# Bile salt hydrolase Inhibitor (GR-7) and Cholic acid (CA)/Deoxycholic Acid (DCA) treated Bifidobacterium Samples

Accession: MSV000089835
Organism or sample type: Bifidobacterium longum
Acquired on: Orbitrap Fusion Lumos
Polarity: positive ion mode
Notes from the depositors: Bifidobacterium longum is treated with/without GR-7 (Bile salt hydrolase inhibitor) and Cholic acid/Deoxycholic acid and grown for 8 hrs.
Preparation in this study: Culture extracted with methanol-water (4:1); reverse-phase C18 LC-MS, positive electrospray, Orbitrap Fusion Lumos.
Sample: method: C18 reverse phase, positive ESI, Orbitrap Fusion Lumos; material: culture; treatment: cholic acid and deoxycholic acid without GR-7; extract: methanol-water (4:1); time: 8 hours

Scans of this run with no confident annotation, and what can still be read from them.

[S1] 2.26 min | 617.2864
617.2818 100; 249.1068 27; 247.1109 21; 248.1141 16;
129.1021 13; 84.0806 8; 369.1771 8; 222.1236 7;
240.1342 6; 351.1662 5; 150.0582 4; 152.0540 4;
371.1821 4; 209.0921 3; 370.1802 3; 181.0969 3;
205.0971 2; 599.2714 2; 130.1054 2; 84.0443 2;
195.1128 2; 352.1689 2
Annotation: Fragments with one fitting formula: 129.1021 C6H13N2O+, 84.0806 C5H10N+, 84.0443 C4H6NO+. Commonly read as 84.0806 (lysine or pipecolate immonium), though other structures fit.

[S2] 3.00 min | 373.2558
373.2563 100 C16H33N6O4+ precursor; 175.1191 32 C6H15N4O2+; 72.0808 27 C4H10N+; 171.1494 14 C9H19N2O+;
70.0651 13 C4H8N+; 158.0925 7 C6H12N3O2+; 257.1611 7 C11H21N4O3+; 116.0707 6 C5H10NO2+;
199.1444 5 C10H19N2O2+; 142.0977 4 C6H12N3O+; 217.1185 3 C9H17N2O4+; 338.2187 3 C16H28N5O3+ (H2O + NH3 lost);
115.0866 2 C5H11N2O+; 356.2292 2 C16H30N5O4+ (NH3 lost); 112.0870 2 C5H10N3+; 130.0976 2 C5H12N3O+;
274.1876 2 C11H24N5O3+ (C5H9NO lost); 84.0808 2 C5H10N+; 86.0964 1 C5H12N+; 129.1022 1;
133.0972 1
Annotation: Tentatively Val-Val-Arg, CC(C)C(N)C(=O)NC(C(=O)NC(CCCN=C(N)N)C(=O)O)C(C)C or a related isomer (C16H32N6O4, [M+H]+). Likely class: Polypeptides. Estimated probability 0.55.
Candidates for C16H32N6O4 [M+H]+, with the chance of each: Val-Val-Arg, CC(C)C(N)C(=O)NC(C(=O)NC(CCCN=C(N)N)C(=O)O)C(C)C, p=0.55; other, p=0.45

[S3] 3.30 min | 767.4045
767.4078 100 C33H55N10O11+ precursor; 639.3490 20; 301.1883 5 C14H21N8+; 469.2791 5;
171.0767 4 C7H11N2O3+; 396.1888 4 C18H22N9O2+; 244.1659 3 C11H22N3O3+; 339.1673 2 C16H19N8O+;
127.0868 2 C6H11N2O+; 129.1024 2 C6H13N2O+; 526.3008 2; 143.0818 2 C6H11N2O2+;
368.1944 2 C17H22N9O+; 524.2469 2 C22H34N7O8+; 155.0817 2 C7H11N2O2+; 86.0600 2 C4H8NO+;
226.1558 2; 311.1715 1; 226.1192 1 C10H16N3O3+; 511.2530 1;
496.2524 1; 268.1300 1
Annotation: Best ion formula, uncertain: C33H55N10O11+. Estimated probability 0.57.

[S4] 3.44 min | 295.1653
86.0963 100 C5H12N+; 136.0868 14; 109.0759 12 C6H9N2+; 182.0811 10 C9H12NO3+;
69.0697 9 C5H9+; 121.0759 8 C7H9N2+; 119.0602 7 C7H7N2+; 147.0552 6 C8H7N2O+;
136.0755 6 C8H10NO+; 165.0545 5 C9H9O3+; 164.0817 4
Annotation: Tentatively H-Leu-Tyr-OH, CC(C)CC(N)C(=O)NC(Cc1ccc(O)cc1)C(=O)O or a related isomer (C15H22N2O4, [M+H]+). Estimated probability 0.62.
Candidates for C15H22N2O4 [M+H]+, with the chance of each: H-Leu-Tyr-OH, CC(C)CC(N)C(=O)NC(Cc1ccc(O)cc1)C(=O)O, p=0.62; Ile-Tyr, CCC(C)C(N)C(=O)NC(Cc1ccc(O)cc1)C(=O)O, p=0.11; other, p=0.27

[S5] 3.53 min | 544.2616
86.0963 100 C5H12N+; 197.0921 77 C9H13N2O3+; 326.1347 65 C14H20N3O6+; 526.2346 58;
102.0549 44 C4H8NO2+; 110.0712 35 C5H8N3+; 219.1338 27 C9H19N2O4+; 439.2186 18 C20H31N4O7+;
127.0865 15 C6H11N2O+; 84.0443 13 C4H6NO+; 298.1402 13 C13H20N3O5+; 227.1138 11 C9H15N4O3+;
129.1023 10 C6H13N2O+; 411.2244 10 C19H31N4O6+; 201.1233 9 C9H17N2O3+; 228.1169 9;
111.0746 8; 356.1272 7; 437.1858 7; 155.0818 7 C7H11N2O2+;
84.0808 6 C5H10N+; 209.1027 6
Annotation: Best ion formula, uncertain: C23H38N5O10+. Estimated probability 0.77.

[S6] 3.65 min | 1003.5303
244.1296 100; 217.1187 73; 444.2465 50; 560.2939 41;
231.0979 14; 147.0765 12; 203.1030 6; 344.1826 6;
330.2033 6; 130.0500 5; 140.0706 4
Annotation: Fragments with one fitting formula: 147.0765 C5H11N2O3+, 130.0500 C5H8NO3+.

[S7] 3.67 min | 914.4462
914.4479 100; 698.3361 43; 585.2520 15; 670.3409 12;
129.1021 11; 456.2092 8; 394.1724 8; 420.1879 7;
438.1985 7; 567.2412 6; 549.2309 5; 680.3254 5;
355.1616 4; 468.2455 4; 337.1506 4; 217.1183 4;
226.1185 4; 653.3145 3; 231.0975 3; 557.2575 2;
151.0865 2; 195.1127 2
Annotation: Fragments with one fitting formula: 151.0865 C8H11N2O+, 129.1021 C6H13N2O+.

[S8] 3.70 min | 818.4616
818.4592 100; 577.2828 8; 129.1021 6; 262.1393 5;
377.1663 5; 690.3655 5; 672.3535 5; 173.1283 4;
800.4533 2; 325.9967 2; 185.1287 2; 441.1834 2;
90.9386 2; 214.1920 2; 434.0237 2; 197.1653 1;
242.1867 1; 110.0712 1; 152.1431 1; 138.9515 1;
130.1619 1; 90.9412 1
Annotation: Fragments with one fitting formula: 173.1283 C8H17N2O2+, 152.1431 C10H18N+, 129.1021 C6H13N2O+, 110.0712 C5H8N3+. Commonly read as 110.0712 (histidine immonium), though other structures fit.

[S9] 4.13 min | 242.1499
86.0963 100 C5H12N+; 197.1283 82 C10H17N2O2+ (CH3NO lost); 84.0443 61 C4H6NO+; 225.1233 60 C11H17N2O3+ (NH3 lost);
225.1596 14; 129.0657 10 C5H9N2O2+; 141.0657 8 C6H9N2O2+; 84.0806 7 C5H10N+;
129.1021 6 C6H13N2O+; 141.1021 5 C7H13N2O+; 113.1072 4 C6H13N2+; 56.0495 4;
197.1648 3
Annotation: Tentatively CC(C)CC1NC(=O)C(CCC(N)=O)NC1=O or a related isomer (C11H19N3O3, [M+H]+). Likely class: Carboxylic acids and derivatives. Estimated probability 0.63.
Candidates for C11H19N3O3 [M+H]+, with the chance of each: CC(C)CC1NC(=O)C(CCC(N)=O)NC1=O, p=0.63; 3-(5-butan-2-yl-3,6-dioxopiperazin-2-yl)propanamide, CCC(C)C1NC(=O)C(CCC(N)=O)NC1=O (in silico), p=0.03; other, p=0.34

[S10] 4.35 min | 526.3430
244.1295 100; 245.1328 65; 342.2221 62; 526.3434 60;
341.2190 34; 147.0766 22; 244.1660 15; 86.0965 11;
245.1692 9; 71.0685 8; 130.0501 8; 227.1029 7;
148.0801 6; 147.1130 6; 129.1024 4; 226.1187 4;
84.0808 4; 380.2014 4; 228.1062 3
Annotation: Likely formula C25H44N6O6 ([M+H]+, ion C25H45N6O6+). Likely class: Polypeptides. The selected precursor is its M+1 isotope peak. Estimated probability 0.92.

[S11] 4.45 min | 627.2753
529.2993 100; 329.1823 57 C14H25N4O5+; 627.2764 43 C23H44N6O12P+ precursor; 86.0963 38 C5H12N+;
583.3290 28; 341.2191 25; 427.1599 24; 244.1291 23 C10H18N3O4+;
314.0749 22 C8H17N3O8P+; 173.1285 18 C8H17N2O2+; 244.0931 17 C9H14N3O5+; 130.0498 16 C5H8NO3+;
216.0980 14 C8H14N3O4+; 199.0715 12 C8H11N2O4+; 399.2072 11; 383.2292 11;
129.1022 9 C6H13N2O+; 201.1236 9 C9H17N2O3+; 314.2071 8 C15H28N3O4+; 245.1326 7;
443.2701 7 C17H39N4O9+; 84.0807 7 C5H10N+
Annotation: Likely formula C23H43N6O12P ([M+H]+, ion C23H44N6O12P+). Likely class: Carboxylic acids and derivatives. Estimated probability 0.97.

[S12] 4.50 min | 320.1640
217.1373 100 C10H21N2OS+; 172.1157 50 C9H18NS+; 86.0965 35 C5H12N+; 104.0530 30 C4H10NS+;
70.0652 22 C4H8N+; 127.0867 20 C6H11N2O+; 245.1322 17 C11H21N2O2S+ (C2H5NO2 lost); 189.1237 15 C8H17N2O3+;
61.0107 14 C2H5S+; 155.0817 11 C7H11N2O2+; 124.1122 5 C8H14N+; 71.0856 4 C5H11+;
263.1395 4; 69.0699 4; 143.1181 3
Annotation: Tentatively Met-Leu-Gly, CSCCC(N)C(=O)NC(CC(C)C)C(=O)NCC(=O)O or a related isomer (C13H25N3O4S, [M+H]+). Likely class: Carboxylic acids and derivatives. Estimated probability 0.51.
Candidates for C13H25N3O4S [M+H]+, with the chance of each: Met-Leu-Gly, CSCCC(N)C(=O)NC(CC(C)C)C(=O)NCC(=O)O, p=0.18; Met-Ile-Gly, CCC(C)C(NC(=O)C(N)CCSC)C(=O)NCC(=O)O, p=0.11; other, p=0.71

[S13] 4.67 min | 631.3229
183.1244 100 C8H15N4O+; 112.0871 60 C5H10N3+; 615.3004 44; 519.2426 43;
255.1091 43; 184.1277 40; 272.1357 39 C10H18N5O4+; 229.1549 36 C11H21N2O3+;
227.1143 34 C9H15N4O3+; 213.0874 27; 256.1123 24 C19H14N+; 273.1386 21;
230.1582 21; 140.0820 17 C6H10N3O+; 228.1176 17; 502.2162 15;
518.2402 13; 195.0768 12; 104.0529 11 C4H10NS+; 214.0908 11;
212.1032 11 C9H14N3O3+; 115.0869 11 C5H11N2O+
Annotation: Likely formula C26H46N8O8S ([M+H]+, ion C26H47N8O8S+). Likely class: Polypeptides. This scan alone may not settle the call. Estimated probability 0.92.
Candidates for C26H46N8O8S [M+H]+, with the chance of each: CCC(C)C(NC(=O)C1CCCN1C(=O)C(CCSC)NC(=O)C(CC(=O)O)NC(=O)C(N)CCCNC(=N)N)C(=O)O (in silico), p=0.10; other, p=0.90

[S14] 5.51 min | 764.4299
764.4289 100 C35H58N9O10+ precursor; 550.2987 9 C25H40N7O7+; 127.0865 7 C6H11N2O+; 539.3196 6;
493.2772 6 C23H37N6O6+; 183.1489 6 C10H19N2O+; 351.2025 6 C17H27N4O4+; 465.2828 6;
155.0814 6 C7H11N2O2+; 272.1608 6; 482.2971 4; 215.1391 4 C10H19N2O3+;
283.1394 4; 268.1651 3 C13H22N3O3+; 212.1032 3 C9H14N3O3+; 223.1440 3 C12H19N2O2+;
408.2259 3 C20H26N9O+; 208.1078 3 C10H14N3O2+; 530.8948 3; 226.1185 3 C10H16N3O3+;
428.2140 3; 380.1947 3 C18H22N9O+
Annotation: Best ion formula, uncertain: C35H58N9O10+. Estimated probability 0.77.
Candidates for C35H57N9O10 [M+H]+, with the chance of each: CCC(C)C(NC(=O)C1CCCN1C(=O)CNC(=O)C(C)NC(=O)C1CCCN1C(=O)CN)C(=O)NCC(=O)N1CCCC1C(=O)NC(C(=O)O)C(C)C, p=0.19; CC(C)CC(NC(=O)C1CCCN1C(=O)CNC(=O)C(C)NC(=O)C1CCCN1C(=O)CN)C(=O)NCC(=O)N1CCCC1C(=O)NC(C(=O)O)C(C)C (in silico), p=0.07; other, p=0.74

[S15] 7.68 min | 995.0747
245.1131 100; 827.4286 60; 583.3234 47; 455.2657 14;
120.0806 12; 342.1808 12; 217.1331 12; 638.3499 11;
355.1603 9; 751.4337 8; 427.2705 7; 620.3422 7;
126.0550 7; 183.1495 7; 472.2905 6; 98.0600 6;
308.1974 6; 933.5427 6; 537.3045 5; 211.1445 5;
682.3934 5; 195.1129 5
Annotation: Fragments with one fitting formula: 126.0550 C6H8NO2+, 120.0806 C8H10N+, 98.0600 C5H8NO+.

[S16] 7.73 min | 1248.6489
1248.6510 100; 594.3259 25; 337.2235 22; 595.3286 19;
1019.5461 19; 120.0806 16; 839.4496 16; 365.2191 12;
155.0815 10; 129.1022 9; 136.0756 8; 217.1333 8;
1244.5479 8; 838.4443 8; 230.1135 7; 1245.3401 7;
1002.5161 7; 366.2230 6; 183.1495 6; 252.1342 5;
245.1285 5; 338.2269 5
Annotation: Fragments with one fitting formula: 155.0815 C7H11N2O2+, 136.0756 C8H10NO+, 129.1022 C6H13N2O+, 120.0806 C8H10N+. Commonly read as 136.0756 (tyrosine immonium), 120.0806 (phenylalanine immonium), though other structures fit.

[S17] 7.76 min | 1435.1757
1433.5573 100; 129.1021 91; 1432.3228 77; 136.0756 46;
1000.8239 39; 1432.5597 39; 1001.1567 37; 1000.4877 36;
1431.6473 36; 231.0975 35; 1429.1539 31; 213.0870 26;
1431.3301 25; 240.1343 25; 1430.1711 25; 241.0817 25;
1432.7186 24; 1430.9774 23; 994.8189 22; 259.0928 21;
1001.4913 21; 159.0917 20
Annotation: Fragments with one fitting formula: 159.0917 C10H11N2+, 136.0756 C8H10NO+, 129.1021 C6H13N2O+. Commonly read as 159.0917 (tryptophan immonium), 136.0756 (tyrosine immonium), though other structures fit.

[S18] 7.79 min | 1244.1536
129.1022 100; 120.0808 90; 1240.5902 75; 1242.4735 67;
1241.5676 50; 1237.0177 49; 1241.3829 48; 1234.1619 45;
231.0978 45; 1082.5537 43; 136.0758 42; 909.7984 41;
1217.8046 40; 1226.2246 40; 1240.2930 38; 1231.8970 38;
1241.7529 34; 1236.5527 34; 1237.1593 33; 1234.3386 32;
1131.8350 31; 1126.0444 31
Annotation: Fragments with one fitting formula: 136.0758 C8H10NO+, 129.1022 C6H13N2O+, 120.0808 C8H10N+. Commonly read as 136.0758 (tyrosine immonium), 120.0808 (phenylalanine immonium), though other structures fit.

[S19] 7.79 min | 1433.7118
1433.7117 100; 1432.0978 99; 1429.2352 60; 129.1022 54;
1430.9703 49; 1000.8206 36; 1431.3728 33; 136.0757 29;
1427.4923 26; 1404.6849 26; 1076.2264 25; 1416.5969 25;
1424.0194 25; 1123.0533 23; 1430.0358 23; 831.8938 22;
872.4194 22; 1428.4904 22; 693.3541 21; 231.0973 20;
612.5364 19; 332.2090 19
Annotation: Fragments with one fitting formula: 136.0757 C8H10NO+, 129.1022 C6H13N2O+. Commonly read as 136.0757 (tyrosine immonium), though other structures fit.

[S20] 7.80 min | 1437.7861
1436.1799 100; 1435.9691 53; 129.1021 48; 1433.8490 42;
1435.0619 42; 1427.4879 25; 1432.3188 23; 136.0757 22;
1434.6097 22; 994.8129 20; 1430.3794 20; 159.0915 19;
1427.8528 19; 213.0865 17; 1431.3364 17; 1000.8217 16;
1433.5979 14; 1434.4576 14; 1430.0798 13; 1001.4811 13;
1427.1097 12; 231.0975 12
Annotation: Fragments with one fitting formula: 159.0915 C10H11N2+, 136.0757 C8H10NO+, 129.1021 C6H13N2O+. Commonly read as 159.0915 (tryptophan immonium), 136.0757 (tyrosine immonium), though other structures fit.

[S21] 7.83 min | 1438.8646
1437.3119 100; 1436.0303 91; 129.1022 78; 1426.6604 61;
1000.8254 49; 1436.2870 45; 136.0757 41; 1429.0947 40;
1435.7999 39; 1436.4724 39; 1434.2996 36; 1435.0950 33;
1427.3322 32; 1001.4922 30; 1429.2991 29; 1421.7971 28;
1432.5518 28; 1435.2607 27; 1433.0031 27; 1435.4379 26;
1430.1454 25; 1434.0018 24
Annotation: Fragments with one fitting formula: 136.0757 C8H10NO+, 129.1022 C6H13N2O+. Commonly read as 136.0757 (tyrosine immonium), though other structures fit.

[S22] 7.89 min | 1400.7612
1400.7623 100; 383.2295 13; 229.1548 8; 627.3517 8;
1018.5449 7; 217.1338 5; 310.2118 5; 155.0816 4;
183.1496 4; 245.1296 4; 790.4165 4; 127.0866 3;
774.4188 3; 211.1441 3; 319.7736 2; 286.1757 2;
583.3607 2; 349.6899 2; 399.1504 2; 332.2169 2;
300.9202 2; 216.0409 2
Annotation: Fragments with one fitting formula: 155.0816 C7H11N2O2+, 127.0866 C6H11N2O+.
